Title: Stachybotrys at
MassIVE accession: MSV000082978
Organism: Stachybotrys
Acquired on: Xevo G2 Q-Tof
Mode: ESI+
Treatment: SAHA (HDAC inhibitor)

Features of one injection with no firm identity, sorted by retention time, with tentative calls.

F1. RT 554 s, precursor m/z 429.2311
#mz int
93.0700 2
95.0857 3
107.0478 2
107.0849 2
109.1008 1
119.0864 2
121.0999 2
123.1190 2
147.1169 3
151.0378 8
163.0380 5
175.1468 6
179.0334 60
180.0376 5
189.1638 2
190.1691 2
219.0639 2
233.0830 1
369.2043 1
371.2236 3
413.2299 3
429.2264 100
Likely formula C25H32O6 ([M+H]+, ion C25H33O6+). (p = 0.84).
Peaks:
m/z 429.2264 precursor
m/z 189.1638 C14H21+
m/z 179.0334 C9H7O4+
m/z 175.1468 C13H19+
m/z 163.0380 C9H7O3+
m/z 151.0378 C8H7O3+
m/z 147.1169 C11H15+
m/z 95.0857 C7H11+
Chance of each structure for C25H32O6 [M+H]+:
CC(=O)OC1CCC2(C)C(CCC(C)C23Cc2c(O)cc(C=O)c(C=O)c2O3)C1(C)C (0.12)
Kampanol A, CC(=O)OC1CCC2(C)C3Cc4c(O)cc5c(c4OC3(C)CCC2C1(C)C)COC5=O (0.05)
CC(=O)OC1CCC2(C)C3Cc4c(O)cc(C=O)c(C=O)c4OC3(C)CCC2C1(C)C (0.04)
CC(=O)OC1CCC2(C)C(CCC(C)C23Cc2c(O)cc4c(c2O3)COC4=O)C1(C)C (0.04)
none of these (0.75)

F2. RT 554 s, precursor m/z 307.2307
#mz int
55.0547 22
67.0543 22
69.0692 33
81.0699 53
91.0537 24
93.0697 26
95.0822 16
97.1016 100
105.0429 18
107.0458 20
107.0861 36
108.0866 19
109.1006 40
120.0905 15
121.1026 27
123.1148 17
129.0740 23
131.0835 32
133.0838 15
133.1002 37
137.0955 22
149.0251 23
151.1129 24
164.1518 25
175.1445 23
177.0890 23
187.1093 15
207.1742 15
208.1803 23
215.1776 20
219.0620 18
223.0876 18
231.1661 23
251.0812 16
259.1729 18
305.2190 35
Likely formula C19H30O3 ([M+H]+, ion C19H31O3+).

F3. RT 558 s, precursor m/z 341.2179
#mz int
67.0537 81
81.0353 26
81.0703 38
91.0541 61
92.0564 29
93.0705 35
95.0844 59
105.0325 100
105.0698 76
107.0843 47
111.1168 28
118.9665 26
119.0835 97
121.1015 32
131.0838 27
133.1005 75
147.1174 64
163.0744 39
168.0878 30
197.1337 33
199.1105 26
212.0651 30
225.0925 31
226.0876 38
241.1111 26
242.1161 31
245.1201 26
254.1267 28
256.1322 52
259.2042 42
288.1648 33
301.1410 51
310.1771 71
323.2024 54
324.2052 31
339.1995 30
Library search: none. No confident formula. Neutral losses: H2O to 323.2024. By mass alone: 111.1168 C8H15+, 105.0698 C8H9+, 93.0705 C7H9+, 91.0541 C7H7+, 81.0703 C6H9+, 67.0537 C5H7+.

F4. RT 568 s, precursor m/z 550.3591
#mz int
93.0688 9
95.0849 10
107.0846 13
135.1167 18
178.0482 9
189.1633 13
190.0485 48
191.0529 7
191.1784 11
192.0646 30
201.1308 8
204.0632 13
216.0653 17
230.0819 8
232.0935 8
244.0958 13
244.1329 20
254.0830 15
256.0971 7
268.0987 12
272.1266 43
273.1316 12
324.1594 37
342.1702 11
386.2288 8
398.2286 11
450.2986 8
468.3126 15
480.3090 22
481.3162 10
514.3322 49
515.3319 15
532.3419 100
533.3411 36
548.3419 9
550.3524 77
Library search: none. No confident formula. Neutral losses: H2O to 532.3419, 2 H2O to 514.3322. By mass alone: 135.1167 C10H15+, 95.0849 C7H11+.

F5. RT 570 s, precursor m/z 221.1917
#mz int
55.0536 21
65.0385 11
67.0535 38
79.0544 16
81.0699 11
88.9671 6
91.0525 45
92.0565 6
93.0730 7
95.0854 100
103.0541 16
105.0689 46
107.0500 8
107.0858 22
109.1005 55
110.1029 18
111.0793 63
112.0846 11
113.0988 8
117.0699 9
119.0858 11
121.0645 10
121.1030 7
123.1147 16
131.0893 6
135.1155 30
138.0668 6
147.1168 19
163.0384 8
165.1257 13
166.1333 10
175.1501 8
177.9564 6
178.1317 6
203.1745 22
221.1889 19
Likely formula C15H24O ([M+H]+, ion C15H25O+). (p = 0.88).
Peaks:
m/z 221.1889 precursor
m/z 147.1168 C11H15+
m/z 135.1155 C10H15+
m/z 121.0645 C8H9O+
m/z 119.0858 C9H11+
m/z 117.0699 C9H9+
m/z 111.0793 C7H11O+
m/z 109.1005 C8H13+
m/z 107.0858 C8H11+
m/z 107.0500 C7H7O+
m/z 105.0689 C8H9+
m/z 103.0541 C8H7+
m/z 95.0854 C7H11+
m/z 81.0699 C6H9+
m/z 79.0544 C6H7+
m/z 67.0535 C5H7+
m/z 65.0385 C5H5+
m/z 55.0536 C4H7+
Chance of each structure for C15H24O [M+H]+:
b-Caryophyllene oxide, C=C1CCC2OC2(C)CCC2C1CC2(C)C (0.17)
none of these (0.83)

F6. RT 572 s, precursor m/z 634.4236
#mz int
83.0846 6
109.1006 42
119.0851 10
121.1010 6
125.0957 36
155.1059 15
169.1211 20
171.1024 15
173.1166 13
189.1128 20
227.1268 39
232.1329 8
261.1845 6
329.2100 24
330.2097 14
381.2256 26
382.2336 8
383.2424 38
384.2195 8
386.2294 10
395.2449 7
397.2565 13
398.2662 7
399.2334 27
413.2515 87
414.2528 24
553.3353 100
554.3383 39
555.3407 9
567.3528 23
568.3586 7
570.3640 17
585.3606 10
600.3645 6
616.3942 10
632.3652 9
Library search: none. No confident formula. By mass alone: 119.0851 C9H11+, 109.1006 C8H13+, 83.0846 C6H11+.

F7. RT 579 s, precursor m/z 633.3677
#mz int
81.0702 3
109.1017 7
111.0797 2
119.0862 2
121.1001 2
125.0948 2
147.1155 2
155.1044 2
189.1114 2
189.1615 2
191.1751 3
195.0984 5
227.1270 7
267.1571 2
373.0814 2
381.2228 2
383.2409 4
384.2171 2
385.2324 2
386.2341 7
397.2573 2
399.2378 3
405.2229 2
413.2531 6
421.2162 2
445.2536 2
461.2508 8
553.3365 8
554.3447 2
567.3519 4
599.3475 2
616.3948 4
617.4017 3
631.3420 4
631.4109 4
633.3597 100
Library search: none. No confident formula. By mass alone: 119.0862 C9H11+, 109.1017 C8H13+, 81.0702 C6H9+.

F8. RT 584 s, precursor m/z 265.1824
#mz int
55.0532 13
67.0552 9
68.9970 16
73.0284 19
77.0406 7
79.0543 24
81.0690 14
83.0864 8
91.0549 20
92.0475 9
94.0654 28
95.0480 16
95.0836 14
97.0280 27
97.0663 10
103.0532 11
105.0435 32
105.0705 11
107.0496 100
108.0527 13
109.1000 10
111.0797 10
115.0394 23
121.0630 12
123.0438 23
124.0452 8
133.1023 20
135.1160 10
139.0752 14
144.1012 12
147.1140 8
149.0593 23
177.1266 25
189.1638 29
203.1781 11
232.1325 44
Best ion formula, uncertain: C16H25O3+. (p = 0.83).
Peaks:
m/z 203.1781 C15H23+
m/z 189.1638 C14H21+
m/z 177.1266 C12H17O+
m/z 149.0593 C9H9O2+
m/z 139.0752 C8H11O2+
m/z 135.1160 C10H15+
m/z 123.0438 C7H7O2+
m/z 115.0394 C5H7O3+
m/z 111.0797 C7H11O+
m/z 109.1000 C8H13+
m/z 107.0496 C7H7O+
m/z 105.0705 C8H9+
m/z 103.0532 C8H7+
m/z 97.0280 C5H5O2+
m/z 95.0480 C6H7O+
m/z 91.0549 C7H7+
m/z 83.0864 C6H11+
m/z 81.0690 C6H9+
m/z 79.0543 C6H7+
m/z 73.0284 C3H5O2+
m/z 68.9970 C3HO2+
m/z 67.0552 C5H7+
m/z 55.0532 C4H7+

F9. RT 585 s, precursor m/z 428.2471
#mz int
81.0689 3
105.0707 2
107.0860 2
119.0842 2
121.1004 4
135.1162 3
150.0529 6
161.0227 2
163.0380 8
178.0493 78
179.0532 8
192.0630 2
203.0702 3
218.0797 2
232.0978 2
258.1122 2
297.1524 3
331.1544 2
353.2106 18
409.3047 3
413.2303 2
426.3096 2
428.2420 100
Likely Stachybomycin E, CC(=O)OC1CCC2(C)C(CCC(C)C23Cc2c(O)cc4c(c2O3)CN=C4O)C1(C)C or a close isomer (C25H33NO5, [M+H]+). (p = 0.72).
Peaks:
m/z 428.2420 precursor
m/z 353.2106 C23H29O3+
m/z 203.0702 C12H11O3+
m/z 178.0493 C9H8NO3+
m/z 163.0380 C9H7O3+
Chance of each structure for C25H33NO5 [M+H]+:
Acetylstachyflin, CC(=O)OC1CCC23Oc4c(c(O)cc5c4CN=C5O)CC2(C)C(C)CCC3C1(C)C (0.21)
Memnobotrin A, CC(=O)OC1CCC2(C)C3Cc4c(O)cc5c(c4OC3(C)CCC2C1(C)C)CN=C5O (0.07)
Stachybomycin E, CC(=O)OC1CCC2(C)C(CCC(C)C23Cc2c(O)cc4c(c2O3)CN=C4O)C1(C)C (0.06)
none of these (0.66)

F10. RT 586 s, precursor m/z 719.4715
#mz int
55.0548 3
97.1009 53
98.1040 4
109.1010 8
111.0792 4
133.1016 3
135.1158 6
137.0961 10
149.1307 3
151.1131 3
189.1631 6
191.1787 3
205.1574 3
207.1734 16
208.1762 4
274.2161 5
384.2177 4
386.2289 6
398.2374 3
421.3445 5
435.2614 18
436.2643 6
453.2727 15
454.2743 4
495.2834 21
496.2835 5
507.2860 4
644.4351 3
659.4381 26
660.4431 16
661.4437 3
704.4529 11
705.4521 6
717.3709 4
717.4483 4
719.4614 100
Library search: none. No confident formula. By mass alone: 109.1010 C8H13+, 97.1009 C7H13+, 55.0548 C4H7+.

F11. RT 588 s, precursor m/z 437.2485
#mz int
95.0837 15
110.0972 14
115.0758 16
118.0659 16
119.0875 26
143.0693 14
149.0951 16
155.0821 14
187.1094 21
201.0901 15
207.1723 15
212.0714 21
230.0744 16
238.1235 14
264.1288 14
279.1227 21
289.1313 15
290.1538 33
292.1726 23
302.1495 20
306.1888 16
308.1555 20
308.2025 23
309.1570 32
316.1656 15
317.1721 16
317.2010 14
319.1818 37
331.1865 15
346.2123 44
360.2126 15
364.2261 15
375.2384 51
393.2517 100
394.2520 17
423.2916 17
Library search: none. No confident formula. Neutral losses: CO2 to 393.2517, C5H7NO3 to 308.2025. By mass alone: 118.0659 C8H8N+, 115.0758 C6H11O2+, 110.0972 C7H12N+.

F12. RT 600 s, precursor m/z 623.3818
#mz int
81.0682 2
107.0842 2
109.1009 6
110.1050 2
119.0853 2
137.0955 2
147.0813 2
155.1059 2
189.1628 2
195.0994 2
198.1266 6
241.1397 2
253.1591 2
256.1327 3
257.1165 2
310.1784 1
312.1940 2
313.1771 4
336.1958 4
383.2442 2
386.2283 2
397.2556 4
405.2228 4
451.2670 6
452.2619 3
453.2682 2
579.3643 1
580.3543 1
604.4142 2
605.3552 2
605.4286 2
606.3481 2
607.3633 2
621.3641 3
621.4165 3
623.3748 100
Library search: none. No confident formula. Neutral losses: NH3 to 606.3481. By mass alone: 119.0853 C9H11+, 109.1009 C8H13+.

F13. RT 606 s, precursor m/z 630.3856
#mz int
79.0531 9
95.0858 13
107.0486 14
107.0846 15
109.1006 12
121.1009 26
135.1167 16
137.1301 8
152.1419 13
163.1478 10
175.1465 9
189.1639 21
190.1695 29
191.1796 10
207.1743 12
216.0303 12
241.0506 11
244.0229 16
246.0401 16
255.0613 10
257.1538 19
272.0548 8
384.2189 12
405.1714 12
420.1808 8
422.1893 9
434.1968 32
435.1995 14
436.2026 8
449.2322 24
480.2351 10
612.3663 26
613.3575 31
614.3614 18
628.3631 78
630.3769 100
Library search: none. No confident formula. Neutral losses: H2O to 612.3663. By mass alone: 163.1478 C12H19+, 135.1167 C10H15+, 109.1006 C8H13+, 107.0846 C8H11+, 95.0858 C7H11+.

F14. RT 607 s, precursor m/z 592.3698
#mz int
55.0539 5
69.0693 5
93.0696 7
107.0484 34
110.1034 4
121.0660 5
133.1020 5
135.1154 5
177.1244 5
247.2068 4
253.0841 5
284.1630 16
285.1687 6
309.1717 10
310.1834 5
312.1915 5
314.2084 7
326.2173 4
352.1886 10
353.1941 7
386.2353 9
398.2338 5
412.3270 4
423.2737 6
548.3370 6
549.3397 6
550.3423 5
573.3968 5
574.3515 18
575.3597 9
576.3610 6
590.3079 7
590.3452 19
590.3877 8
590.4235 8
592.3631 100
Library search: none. No confident formula. Neutral losses: H2O to 574.3515. By mass alone: 93.0696 C7H9+, 69.0693 C5H9+, 55.0539 C4H7+.

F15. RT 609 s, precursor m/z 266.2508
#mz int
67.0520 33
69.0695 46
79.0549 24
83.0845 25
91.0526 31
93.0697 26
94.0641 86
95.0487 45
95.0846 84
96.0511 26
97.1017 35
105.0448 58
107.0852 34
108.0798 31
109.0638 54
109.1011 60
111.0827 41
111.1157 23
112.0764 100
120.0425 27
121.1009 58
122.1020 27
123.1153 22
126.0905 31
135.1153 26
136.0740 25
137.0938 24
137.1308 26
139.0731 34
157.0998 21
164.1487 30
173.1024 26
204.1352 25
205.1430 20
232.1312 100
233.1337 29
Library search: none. No confident formula.
